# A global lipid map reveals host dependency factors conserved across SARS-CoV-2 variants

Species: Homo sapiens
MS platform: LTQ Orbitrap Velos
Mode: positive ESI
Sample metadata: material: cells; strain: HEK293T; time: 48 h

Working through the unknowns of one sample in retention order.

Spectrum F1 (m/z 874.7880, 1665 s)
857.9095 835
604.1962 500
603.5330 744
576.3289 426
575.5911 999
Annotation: Tentative composition C55H104NO6+. Much of the strong signal is not assigned to this ion.

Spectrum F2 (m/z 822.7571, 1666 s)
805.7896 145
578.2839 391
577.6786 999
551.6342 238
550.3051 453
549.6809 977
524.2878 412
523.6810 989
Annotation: Tentative composition C51H100NO6+.

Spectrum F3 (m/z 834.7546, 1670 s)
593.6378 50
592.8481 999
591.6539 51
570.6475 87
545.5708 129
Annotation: Tentative composition C52H100NO6+. A better scan would help confirm this. Much of the strong signal is not assigned to this ion.

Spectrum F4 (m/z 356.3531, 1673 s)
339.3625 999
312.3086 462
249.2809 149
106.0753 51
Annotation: Ion formula C22H46NO2+; adduct and structure open.

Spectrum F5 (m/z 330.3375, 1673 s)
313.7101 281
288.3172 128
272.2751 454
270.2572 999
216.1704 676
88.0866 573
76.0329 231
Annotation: Ion formula C20H44NO2+; adduct and structure open. Much of the strong signal is not assigned to this ion.

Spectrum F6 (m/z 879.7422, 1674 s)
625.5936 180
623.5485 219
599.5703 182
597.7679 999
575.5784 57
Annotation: Ion formula C55H100NaO6+; adduct and structure open. A better scan would help confirm this. Much of the strong signal is not assigned to this ion.

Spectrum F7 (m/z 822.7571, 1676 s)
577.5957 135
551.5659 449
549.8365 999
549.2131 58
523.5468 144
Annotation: Tentative composition C51H100NO6+. Much of the strong signal is not assigned to this ion.

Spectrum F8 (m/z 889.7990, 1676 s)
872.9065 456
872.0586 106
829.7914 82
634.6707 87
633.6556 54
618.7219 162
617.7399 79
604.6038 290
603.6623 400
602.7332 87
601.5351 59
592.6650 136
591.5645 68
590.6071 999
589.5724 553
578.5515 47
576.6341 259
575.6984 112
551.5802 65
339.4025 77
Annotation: Tentative composition C55H105N2O6+. Another ion of the same compound would help confirm this.

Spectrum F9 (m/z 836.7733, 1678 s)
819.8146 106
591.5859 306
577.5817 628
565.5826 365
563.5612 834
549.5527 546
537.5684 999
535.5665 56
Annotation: Ion formula C52H102NO6+; adduct and structure open. A better scan would help confirm this.

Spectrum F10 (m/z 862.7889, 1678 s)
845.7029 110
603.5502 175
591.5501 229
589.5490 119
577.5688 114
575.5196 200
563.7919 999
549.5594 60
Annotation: Tentative composition C54H104NO6+.

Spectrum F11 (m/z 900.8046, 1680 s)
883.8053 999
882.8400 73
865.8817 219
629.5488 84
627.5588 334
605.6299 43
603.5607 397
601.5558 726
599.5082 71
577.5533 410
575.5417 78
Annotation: Ion formula C57H106NO6+; adduct and structure open.

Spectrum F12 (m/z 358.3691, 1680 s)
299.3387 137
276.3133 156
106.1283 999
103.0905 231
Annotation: Ion formula C22H48NO2+; adduct and structure open.

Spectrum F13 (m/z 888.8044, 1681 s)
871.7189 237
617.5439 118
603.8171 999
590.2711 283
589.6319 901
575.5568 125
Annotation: Ion formula C56H106NO6+; adduct and structure open. A better scan would help confirm this. Much of the strong signal is not assigned to this ion.

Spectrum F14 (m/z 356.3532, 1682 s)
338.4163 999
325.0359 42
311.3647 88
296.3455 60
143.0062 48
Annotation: Tentative composition C22H46NO2+. A better scan would help confirm this. Much of the strong signal is not assigned to this ion.

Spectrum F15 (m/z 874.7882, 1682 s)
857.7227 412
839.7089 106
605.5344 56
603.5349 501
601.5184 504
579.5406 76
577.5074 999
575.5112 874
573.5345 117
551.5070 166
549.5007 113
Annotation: Ion formula C55H104NO6+; adduct and structure open.

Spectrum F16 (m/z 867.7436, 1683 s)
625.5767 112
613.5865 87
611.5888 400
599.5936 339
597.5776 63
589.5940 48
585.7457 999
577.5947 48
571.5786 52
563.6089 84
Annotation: Ion formula C54H100NaO6+; adduct and structure open. A better scan would help confirm this.

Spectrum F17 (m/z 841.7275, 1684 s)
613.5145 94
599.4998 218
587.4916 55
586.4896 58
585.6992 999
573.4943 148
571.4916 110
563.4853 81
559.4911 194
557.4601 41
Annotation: Ion formula C52H98NaO6+; adduct and structure open. A better scan would help confirm this.

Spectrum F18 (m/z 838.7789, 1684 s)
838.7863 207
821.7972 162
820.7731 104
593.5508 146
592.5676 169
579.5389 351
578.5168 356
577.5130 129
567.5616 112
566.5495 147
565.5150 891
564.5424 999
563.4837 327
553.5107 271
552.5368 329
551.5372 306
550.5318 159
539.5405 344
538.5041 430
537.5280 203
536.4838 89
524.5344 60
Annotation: Tentative composition C52H102NO6+. What was isolated is the M+2 isotope of that ion.

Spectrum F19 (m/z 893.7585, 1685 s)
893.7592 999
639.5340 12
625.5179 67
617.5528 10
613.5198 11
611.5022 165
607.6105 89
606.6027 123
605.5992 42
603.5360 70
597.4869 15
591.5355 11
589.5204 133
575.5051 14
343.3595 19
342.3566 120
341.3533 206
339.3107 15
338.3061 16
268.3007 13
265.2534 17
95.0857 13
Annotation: Tentative composition C56H102NaO6+.

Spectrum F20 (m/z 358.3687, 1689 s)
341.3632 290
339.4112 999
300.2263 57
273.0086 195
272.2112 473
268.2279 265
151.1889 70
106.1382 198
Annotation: Tentative composition C22H48NO2+.

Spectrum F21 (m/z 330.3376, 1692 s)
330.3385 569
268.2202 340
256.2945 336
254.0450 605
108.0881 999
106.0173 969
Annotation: Tentative composition C20H44NO2+. Much of the strong signal is not assigned to this ion.

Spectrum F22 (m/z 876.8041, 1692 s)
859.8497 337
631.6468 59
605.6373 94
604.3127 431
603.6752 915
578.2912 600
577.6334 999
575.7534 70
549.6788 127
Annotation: Tentative composition C55H106NO6+.
